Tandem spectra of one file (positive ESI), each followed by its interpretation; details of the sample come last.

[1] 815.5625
[117.091   8 "C6H13O2+", 389.253   6, 447.295   7, 505.335   6, 563.376   6, 621.424   7 "C34H63NaO6P+", 634.577   8, 679.464   4, 737.511   5 "C40H75NaO8P+", 815.564   100 "C46H81NaO8P+ (precursor)"]
Assignment: Ion formula probably C46H81NaO8P+. This ion alone may not settle the call. Estimated probability 0.65. Retention 9.8 min.

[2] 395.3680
[119.085   32 "C9H11+", 131.085   48 "C10H11+", 133.101   73 "C10H13+", 145.101   100 "C11H13+", 147.117   68 "C11H15+", 157.102   31 "C12H13+", 159.118   96 "C12H15+", 173.132   37 "C13H17+", 228.234   43, 395.367   85 "C29H47+ (precursor)"]
Assignment: C29H47+; most likely C29H50O2 as [M+H-2H2O]+. No structure assigned. Likely class: Steroids and steroid derivatives. Estimated probability 0.88. Retention 10.3 min.

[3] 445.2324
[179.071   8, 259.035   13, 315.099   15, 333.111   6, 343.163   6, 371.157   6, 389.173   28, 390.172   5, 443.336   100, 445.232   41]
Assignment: Ion formula probably C20H39NaO7P+. Retention 11.6 min.

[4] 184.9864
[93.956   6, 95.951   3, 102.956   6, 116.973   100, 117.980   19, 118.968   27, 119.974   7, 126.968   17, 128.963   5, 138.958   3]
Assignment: Likely inorganic or metal-containing ion. Estimated probability 0.80. Retention 10.9 min.

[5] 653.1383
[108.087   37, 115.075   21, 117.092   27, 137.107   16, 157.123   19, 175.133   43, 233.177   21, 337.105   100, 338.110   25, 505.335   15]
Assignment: No confident formula. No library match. Retention 11.3 min.

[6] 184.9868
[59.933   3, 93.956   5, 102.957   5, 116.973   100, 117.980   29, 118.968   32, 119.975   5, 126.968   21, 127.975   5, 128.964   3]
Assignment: Likely inorganic or metal-containing ion. Estimated probability 0.80. Retention 11.5 min.

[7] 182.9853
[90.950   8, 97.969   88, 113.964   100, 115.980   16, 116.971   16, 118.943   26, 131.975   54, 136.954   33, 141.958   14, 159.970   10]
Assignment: Likely inorganic or metal-containing ion. Estimated probability 0.80. Retention 12.5 min.

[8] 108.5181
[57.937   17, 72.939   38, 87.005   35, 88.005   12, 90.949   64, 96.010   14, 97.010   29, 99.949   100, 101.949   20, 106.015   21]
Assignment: Likely inorganic or metal-containing ion. A better scan would help confirm this. Estimated probability 0.78. Retention 12.2 min.

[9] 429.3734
[149.097   8 "C10H13O+", 163.113   10 "C11H15O+", 164.084   16, 165.092   100 "C10H13O2+", 166.095   10, 177.092   11 "C11H13O2+", 191.105   7, 205.124   16 "C13H17O2+", 219.139   6 "C14H19O2+", 429.376   9 "C29H49O2+ (precursor)"]
Assignment: C29H49O2+; most likely C29H48O2 as [M+H]+. No structure assigned. Likely class: Prenol lipids. Estimated probability 0.73. Retention 10.7 min.
Possible structures for C29H48O2 [M+H]+ (probability): C=C(C)CCCC(C)CCCC(C)CCCC1(C)CCc2c(C)c(O)c(C)c(C)c2O1 30%; C=C(C)C(CCC(C)CCCC(C)C)CCC1(C)CCc2c(C)c(O)c(C)c(C)c2O1 3%; none of these 67%

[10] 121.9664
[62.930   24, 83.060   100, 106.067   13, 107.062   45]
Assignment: Likely inorganic or metal-containing ion. A better scan would help confirm this. Estimated probability 0.77. Retention 12.2 min.

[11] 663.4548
[389.251   53, 409.269   43, 438.290   45, 447.294   64, 495.266   100 "C30H40O4P+", 505.335   51, 551.329   66 "C34H48O4P+", 563.378   42, 607.394   41 "C38H56O4P+", 621.422   43]
Assignment: [M+H]+ of C42H63O4P; a weak lead is Tris(2,4-di-tert-butylphenyl)phosphate, CC(C)(C)c1ccc(OP(=O)(Oc2ccc(C(C)(C)C)cc2C(C)(C)C)Oc2ccc(C(C)(C)C)cc2C(C)(C)C)c(C(C)(C)C)c1 or something close to it. Likely class: Organic phosphoric acids and derivatives. Estimated probability 0.58. Retention 11.4 min.
Possible structures for C42H63O4P [M+H]+ (probability): Tris(2,4-di-tert-butylphenyl)phosphate, CC(C)(C)c1ccc(OP(=O)(Oc2ccc(C(C)(C)C)cc2C(C)(C)C)Oc2ccc(C(C)(C)C)cc2C(C)(C)C)c(C(C)(C)C)c1 45%; tris(2,6-ditert-butylphenyl) phosphate, CC(C)(C)c1cccc(C(C)(C)C)c1OP(=O)(Oc1c(C(C)(C)C)cccc1C(C)(C)C)Oc1c(C(C)(C)C)cccc1C(C)(C)C 4%; none of these 51%

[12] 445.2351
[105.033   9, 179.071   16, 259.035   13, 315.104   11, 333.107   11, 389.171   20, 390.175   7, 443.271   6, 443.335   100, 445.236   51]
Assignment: Ion formula probably C20H39NaO7P+. Retention 11.1 min.

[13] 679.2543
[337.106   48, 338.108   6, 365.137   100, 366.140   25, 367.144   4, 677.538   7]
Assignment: Ranked ion formulas (unconfirmed): C40H39O10+ 0.17. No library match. Retention 10.5 min.

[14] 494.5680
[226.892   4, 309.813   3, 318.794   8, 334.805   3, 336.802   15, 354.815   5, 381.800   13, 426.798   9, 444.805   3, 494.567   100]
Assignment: Likely inorganic or metal-containing ion. Estimated probability 0.80. Retention 10.4 min.

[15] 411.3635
[81.072   16 "C6H9+", 93.071   7 "C7H9+", 95.085   7 "C7H11+", 107.087   6 "C8H11+", 135.119   9 "C10H15+", 145.102   7 "C11H13+", 147.116   4 "C11H15+", 163.147   8 "C12H19+", 185.131   6, 411.364   100 "C29H47O+ (precursor)"]
Assignment: Ion formula probably C29H47O+. Likely class: Steroids and steroid derivatives. Possibly formed in the source. Estimated probability 0.57. Retention 10.2 min.

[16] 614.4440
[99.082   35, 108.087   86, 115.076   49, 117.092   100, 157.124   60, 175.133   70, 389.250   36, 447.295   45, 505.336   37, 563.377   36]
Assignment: No confident formula. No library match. Retention 10.7 min.

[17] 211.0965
[77.039   3, 95.049   12 "C6H7O+", 105.035   100 "C7H5O+ benzoyl", 106.038   6, 149.060   53 "C9H9O2+ (*CCOC(=O)c1ccccc1)", 150.062   4]
Assignment: [M+H]+ of C11H14O4, probably 2-(2-Hydroxyethoxy)ethyl benzoate, O=C(OCCOCCO)c1ccccc1. Likely class: Benzene and substituted derivatives. Estimated probability 0.75. Retention 12.5 min.
Possible structures for C11H14O4 [M+H]+ (probability): 2-(2-Hydroxyethoxy)ethyl benzoate, O=C(OCCOCCO)c1ccccc1 75%; none of these 25%

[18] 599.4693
[195.103   2, 315.155   2, 317.174   46 "C19H25O4+", 318.178   5, 319.225   4, 411.364   100 "C29H47O+", 412.367   36, 413.368   4, 597.472   3]
Assignment: C38H63O5+; most likely C38H62O5 as [M+H]+. No structure assigned. Estimated probability 0.73. Retention 10.2 min.
Possible structures for C38H62O5 [M+H]+ (probability): CCC(CCC(C)C1CCC2C3C(=O)C=C4CC(OC(=O)CCCCCCCC(=O)O)CCC4(C)C3CCC12C)C(C)C (in silico) 15%; none of these 85%

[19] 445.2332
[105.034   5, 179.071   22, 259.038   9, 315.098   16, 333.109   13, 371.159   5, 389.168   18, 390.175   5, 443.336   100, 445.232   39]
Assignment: Ion formula probably C20H39NaO7P+. Retention 10.4 min.

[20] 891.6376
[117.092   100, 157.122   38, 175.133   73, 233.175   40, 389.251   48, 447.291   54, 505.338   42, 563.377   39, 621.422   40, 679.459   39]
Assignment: No confident formula. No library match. Retention 10.6 min.

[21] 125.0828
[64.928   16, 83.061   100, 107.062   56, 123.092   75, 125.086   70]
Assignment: Ion formula probably C5H9N4+. Retention 12.2 min.

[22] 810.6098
[117.092   94 "C6H13O2+", 175.134   75 "C9H19O3+", 186.125   51, 389.251   79, 447.294   100, 505.337   94 "C26H50O7P+", 563.377   77 "C29H56O8P+", 621.419   81, 679.462   79, 737.506   59]
Assignment: The ion is C46H85NO8P+. A better scan would help confirm this. Estimated probability 0.92. Retention 9.9 min.

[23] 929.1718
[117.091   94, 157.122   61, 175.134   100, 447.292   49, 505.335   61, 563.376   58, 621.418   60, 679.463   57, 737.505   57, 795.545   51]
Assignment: No confident formula. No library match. Retention 10.8 min.

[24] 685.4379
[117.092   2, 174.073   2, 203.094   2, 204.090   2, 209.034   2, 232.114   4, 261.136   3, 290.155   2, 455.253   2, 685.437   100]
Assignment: Ion formula probably C42H63NaO4P+. This ion alone may not settle the call. Retention 11.4 min.

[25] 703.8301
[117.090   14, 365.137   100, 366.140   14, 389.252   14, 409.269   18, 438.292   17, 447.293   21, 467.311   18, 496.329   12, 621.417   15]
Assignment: No confident formula. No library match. Retention 11.8 min.

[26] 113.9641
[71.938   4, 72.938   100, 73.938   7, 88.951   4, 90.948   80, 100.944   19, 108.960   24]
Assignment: Likely inorganic or metal-containing ion. Estimated probability 0.80. Retention 12.4 min.

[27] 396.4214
[145.102   6, 147.116   2, 159.118   6, 172.171   14 "C10H22NO+", 173.136   2, 200.202   5 "C12H26NO+", 228.235   5 "C14H30NO+", 256.267   2 "C16H34NO+", 284.293   2 "C18H38NO+", 396.422   100 "C26H54NO+ (precursor)"]
Assignment: Ion formula probably C26H54NO+. Estimated probability 0.59. Retention 10.3 min.
Possible structures for C26H53NO [M+H]+ (probability): N-tetradecyldodecanamide, CCCCCCCCCCCCCCNC(=O)CCCCCCCCCCC 6%; N-hexadecyldecanamide, CCCCCCCCCCCCCCCCNC(=O)CCCCCCCCC 5%; N-dodecyltetradecanamide, CCCCCCCCCCCCCC(=O)NCCCCCCCCCCCC 3%; none of these 86%

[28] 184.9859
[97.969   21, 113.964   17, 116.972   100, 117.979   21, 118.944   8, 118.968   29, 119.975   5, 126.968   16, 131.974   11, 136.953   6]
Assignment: Likely inorganic or metal-containing ion. Estimated probability 0.80. Retention 12.2 min.

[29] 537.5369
[281.296   16 "C18H37N2+", 282.281   100 "C18H36NO+", 283.284   21, 299.307   21 "C18H39N2O+", 300.308   6, 318.792   4, 336.804   6, 381.801   9, 426.799   9, 537.538   5 "C34H69N2O2+ (precursor)"]
Assignment: [M+H]+ of C34H68N2O2; a weak lead is N-[2-(hexadecanoylamino)ethyl]hexadecanamide, CCCCCCCCCCCCCCCC(=O)NCCNC(=O)CCCCCCCCCCCCCCC or something close to it. Likely class: Fatty Acyls. Estimated probability 0.66. Retention 11.3 min.
Possible structures for C34H68N2O2 [M+H]+ (probability): N-[2-(hexadecanoylamino)ethyl]hexadecanamide, CCCCCCCCCCCCCCCC(=O)NCCNC(=O)CCCCCCCCCCCCCCC 66%; none of these 34%

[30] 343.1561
[95.050   5 "C6H7O+", 105.034   99 "C7H5O+", 163.076   100 "C10H11O2+", 164.078   6, 264.995   4, 341.268   11]
Assignment: Tentatively Di(propylene glycol) dibenzoate, CC(COCC(C)OC(=O)c1ccccc1)OC(=O)c1ccccc1 (C20H22O5, [M+H]+). Estimated probability 0.60. Retention 10.4 min.
Possible structures for C20H22O5 [M+H]+ (probability): Di(propylene glycol) dibenzoate, CC(COCC(C)OC(=O)c1ccccc1)OC(=O)c1ccccc1 60%; 2-(2-benzoyloxypropoxy)propyl benzoate, CC(COC(=O)c1ccccc1)OCC(C)OC(=O)c1ccccc1 11%; 3-(3-benzoyloxypropoxy)propyl benzoate, O=C(OCCCOCCCOC(=O)c1ccccc1)c1ccccc1 10%; 2-(1-benzoyloxypropan-2-yloxy)propyl benzoate, CC(COC(=O)c1ccccc1)OC(C)COC(=O)c1ccccc1 9%; none of these 10%

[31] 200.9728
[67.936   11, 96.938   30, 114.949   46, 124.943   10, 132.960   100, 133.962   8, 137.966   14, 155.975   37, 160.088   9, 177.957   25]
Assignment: Likely inorganic or metal-containing ion. Estimated probability 0.80. Retention 12.1 min.

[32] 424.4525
[152.995   2, 162.980   2, 172.171   4 "C10H22NO+", 180.992   3, 200.202   10 "C12H26NO+", 201.205   2, 228.233   2 "C14H30NO+", 256.265   3 "C16H34NO+", 284.297   2 "C18H38NO+", 424.453   100 "C28H58NO+ (precursor)"]
Assignment: C28H58NO+; most likely C28H57NO as [M+H]+. No structure assigned. A better scan would help confirm this. Estimated probability 0.90. Retention 10.9 min.
Possible structures for C28H57NO [M+H]+ (probability): N-hexadecyldodecanamide, CCCCCCCCCCCCCCCCNC(=O)CCCCCCCCCCC 11%; N-octadecyldecanamide, CCCCCCCCCCCCCCCCCCNC(=O)CCCCCCCCC 10%; N-dodecylhexadecanamide, CCCCCCCCCCCCCCCC(=O)NCCCCCCCCCCCC 6%; none of these 73%

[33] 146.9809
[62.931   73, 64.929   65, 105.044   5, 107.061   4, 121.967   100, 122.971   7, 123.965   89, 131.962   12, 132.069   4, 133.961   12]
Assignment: Likely inorganic or metal-containing ion. Estimated probability 0.80. Retention 12.2 min.

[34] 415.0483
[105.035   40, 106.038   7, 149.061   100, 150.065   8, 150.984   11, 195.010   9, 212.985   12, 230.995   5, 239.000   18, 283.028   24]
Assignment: Ranked ion formulas (unconfirmed): C18H16NaO8S+ 0.11. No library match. Retention 12.4 min.

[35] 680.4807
[337.106   33, 365.139   84, 495.269   94 "C30H40O4P+", 496.271   33, 551.330   100 "C34H48O4P+", 552.334   36, 607.393   98 "C38H56O4P+", 608.398   45, 663.457   77 "C42H64O4P+", 664.459   43 "C41H63NO4P+"]
Assignment: Ion formula probably C42H67NO4P+. Likely class: Organic phosphoric acids and derivatives. A better scan would help confirm this. Estimated probability 0.84. Retention 11.4 min.

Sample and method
Organism or sample type: Homo sapiens
Instrument: maXis
Preparation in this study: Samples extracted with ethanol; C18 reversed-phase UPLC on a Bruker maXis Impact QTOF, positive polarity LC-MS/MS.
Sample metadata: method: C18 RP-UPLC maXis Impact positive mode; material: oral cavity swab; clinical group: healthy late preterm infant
